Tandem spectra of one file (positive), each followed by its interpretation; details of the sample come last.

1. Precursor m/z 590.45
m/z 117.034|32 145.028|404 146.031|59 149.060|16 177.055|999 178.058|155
Ion formula C36H61O6+; adduct and structure open. The selected precursor is its M+1 isotope peak. Estimated probability 0.95. Elutes at 9.2 min.

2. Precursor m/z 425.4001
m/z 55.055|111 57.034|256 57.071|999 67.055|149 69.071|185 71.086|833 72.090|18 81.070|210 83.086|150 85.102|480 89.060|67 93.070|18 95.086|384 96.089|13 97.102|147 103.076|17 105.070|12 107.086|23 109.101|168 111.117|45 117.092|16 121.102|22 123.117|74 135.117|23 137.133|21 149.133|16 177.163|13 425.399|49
By mass alone: 123.117 C9H15+, 109.101 C8H13+, 97.102 C7H13+, 95.086 C7H11+, 89.060 C4H9O2+, 85.102 C6H13+, 83.086 C6H11+, 81.070 C6H9+. No confident formula. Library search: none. Elutes at 9.5 min.

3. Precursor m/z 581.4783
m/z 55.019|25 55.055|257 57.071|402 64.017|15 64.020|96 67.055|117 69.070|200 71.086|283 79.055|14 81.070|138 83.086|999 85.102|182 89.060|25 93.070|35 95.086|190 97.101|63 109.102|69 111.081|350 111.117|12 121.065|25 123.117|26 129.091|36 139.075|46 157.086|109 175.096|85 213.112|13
By mass alone: 157.086 C8H13O3+, 111.081 C7H11O+, 109.102 C8H13+, 97.101 C7H13+, 95.086 C7H11+, 85.102 C6H13+, 83.086 C6H11+, 81.070 C6H9+, 71.086 C5H11+. No confident formula. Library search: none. Elutes at 9.5 min.

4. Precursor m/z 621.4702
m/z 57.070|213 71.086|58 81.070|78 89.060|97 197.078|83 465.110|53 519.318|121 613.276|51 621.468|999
By mass alone: 89.060 C4H9O2+, 81.070 C6H9+. Possible markers: 89.060 (polyethylene glycol unit). No confident formula. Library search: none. Elutes at 9.5 min.

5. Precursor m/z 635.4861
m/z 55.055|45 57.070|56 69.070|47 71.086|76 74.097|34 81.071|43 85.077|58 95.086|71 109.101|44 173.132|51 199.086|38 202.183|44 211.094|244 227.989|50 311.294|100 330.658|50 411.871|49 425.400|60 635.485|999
By mass alone: 95.086 C7H11+, 85.077 C4H9N2+, 81.071 C6H9+, 69.070 C5H9+, 57.070 C4H9+. No confident formula. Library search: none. Elutes at 9.7 min.

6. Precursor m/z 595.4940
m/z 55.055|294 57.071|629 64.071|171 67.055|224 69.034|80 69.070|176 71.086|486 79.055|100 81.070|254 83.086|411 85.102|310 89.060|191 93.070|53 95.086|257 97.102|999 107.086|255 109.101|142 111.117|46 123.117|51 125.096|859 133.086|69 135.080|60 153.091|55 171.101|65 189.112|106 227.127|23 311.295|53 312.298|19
By mass alone: 135.080 C9H11O+, 133.086 C6H13O3+, 125.096 C8H13O+, 123.117 C9H15+, 109.101 C8H13+, 107.086 C8H11+, 97.102 C7H13+, 95.086 C7H11+, 93.070 C7H9+, 89.060 C4H9O2+, 85.102 C6H13+, 83.086 C6H11+, 81.070 C6H9+, 79.055 C6H7+, 69.070 C5H9+, 69.034 C4H5O+. Possible markers: 89.060 (polyethylene glycol unit). No confident formula. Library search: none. Elutes at 9.7 min.

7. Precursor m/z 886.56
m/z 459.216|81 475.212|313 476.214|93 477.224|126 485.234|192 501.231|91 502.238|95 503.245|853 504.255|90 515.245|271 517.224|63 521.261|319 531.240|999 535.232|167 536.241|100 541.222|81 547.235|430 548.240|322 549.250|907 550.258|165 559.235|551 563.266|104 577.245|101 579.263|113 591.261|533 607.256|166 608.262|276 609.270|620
No confident formula. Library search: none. Elutes at 9.7 min.

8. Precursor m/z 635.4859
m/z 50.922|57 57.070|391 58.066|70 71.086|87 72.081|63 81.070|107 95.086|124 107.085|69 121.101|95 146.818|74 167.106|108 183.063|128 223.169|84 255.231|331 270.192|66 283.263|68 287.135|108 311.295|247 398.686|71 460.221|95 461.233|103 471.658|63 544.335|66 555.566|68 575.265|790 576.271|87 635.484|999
By mass alone: 107.085 C8H11+, 95.086 C7H11+, 81.070 C6H9+, 72.081 C4H10N+, 71.086 C5H11+, 57.070 C4H9+. No confident formula. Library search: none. Elutes at 10.1 min.

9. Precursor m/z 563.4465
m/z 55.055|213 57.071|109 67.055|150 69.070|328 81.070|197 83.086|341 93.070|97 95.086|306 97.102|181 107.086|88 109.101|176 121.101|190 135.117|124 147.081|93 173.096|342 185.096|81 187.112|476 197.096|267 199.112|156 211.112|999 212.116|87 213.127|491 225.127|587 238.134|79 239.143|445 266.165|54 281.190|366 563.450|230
By mass alone: 135.117 C10H15+, 121.101 C9H13+, 109.101 C8H13+, 107.086 C8H11+, 97.102 C7H13+, 95.086 C7H11+, 93.070 C7H9+, 83.086 C6H11+, 81.070 C6H9+, 69.070 C5H9+. No confident formula. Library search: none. Elutes at 10.1 min.

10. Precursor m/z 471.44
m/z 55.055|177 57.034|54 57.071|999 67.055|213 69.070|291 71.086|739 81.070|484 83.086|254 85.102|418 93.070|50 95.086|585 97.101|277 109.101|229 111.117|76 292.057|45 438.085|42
By mass alone: 111.117 C8H15+, 109.101 C8H13+, 97.101 C7H13+, 95.086 C7H11+, 85.102 C6H13+, 83.086 C6H11+, 81.070 C6H9+, 71.086 C5H11+, 69.070 C5H9+, 67.055 C5H7+, 57.034 C3H5O+. No confident formula. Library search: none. Elutes at 10.1 min.

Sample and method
Organism: Euphorbiaceae
MS platform: Q-Exactive Plus
Preparation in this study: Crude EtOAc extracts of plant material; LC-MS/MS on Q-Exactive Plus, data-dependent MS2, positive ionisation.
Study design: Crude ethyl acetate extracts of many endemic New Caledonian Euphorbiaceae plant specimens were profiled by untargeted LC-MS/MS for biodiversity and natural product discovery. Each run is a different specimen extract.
Extract: ethyl acetate
Method: Q-Exactive Plus, ddMS2, positive mode
Setting: New Caledonia
Material: plant crude extract
Study: New Caledonian Euphorbiaceae part2
Repository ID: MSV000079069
